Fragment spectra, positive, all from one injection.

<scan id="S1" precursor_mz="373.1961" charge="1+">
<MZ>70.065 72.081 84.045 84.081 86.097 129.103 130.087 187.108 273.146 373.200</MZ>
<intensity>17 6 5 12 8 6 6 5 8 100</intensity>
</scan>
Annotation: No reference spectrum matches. No formula scored well. By mass alone: 129.103 C6H13N2O+, 86.097 C5H12N+, 84.081 C5H10N+, 84.045 C4H6NO+, 72.081 C4H10N+, 70.065 C4H8N+. Possible markers: 86.097 (leucine or isoleucine immonium), 84.081 (lysine or pipecolate immonium), 84.045 (glutamate or glutamine fragment). Observed at 0.5 min.

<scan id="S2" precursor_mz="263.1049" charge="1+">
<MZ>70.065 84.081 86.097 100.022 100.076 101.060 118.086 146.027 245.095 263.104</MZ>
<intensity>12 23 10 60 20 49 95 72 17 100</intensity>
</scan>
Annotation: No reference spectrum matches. No formula scored well. Losses from the precursor: H2O to 245.095. By mass alone: 118.086 C5H12NO2+, 101.060 C5H9O2+, 100.076 C5H10NO+, 86.097 C5H12N+, 84.081 C5H10N+, 70.065 C4H8N+. Possible markers: 84.081 (lysine or pipecolate immonium). Observed at 0.5 min.

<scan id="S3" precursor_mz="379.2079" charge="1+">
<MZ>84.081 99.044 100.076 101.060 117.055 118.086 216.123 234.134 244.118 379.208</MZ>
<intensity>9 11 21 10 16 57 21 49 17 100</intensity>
<annotation>"C5H10N+" "C5H7O2+" "C5H10NO+" "C5H9O2+" "C5H9O3+" "C5H12NO2+" "C10H18NO4+" "C10H20NO5+" "C11H18NO5+" "precursor"</annotation>
</scan>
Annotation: Likely formula C16H30N2O8 ([M+H]+, ion C16H31N2O8+). Observed at 0.5 min.

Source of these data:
Sample origin: Homo sapiens
Acquired on: Q Exactive
Study design: Pilot metabolomics of people with rheumatoid arthritis on a diet intervention. Feces, blood plasma and blood serum were sampled before (day -14), at start (day 0) and after (day +14) the diet.
Sample metadata: treatment: Rox diet; time: 14 days before diet; clinical group: rheumatoid arthritis; material: feces
Project: Pilot Data - Human Rheumatoid arthritis
Repository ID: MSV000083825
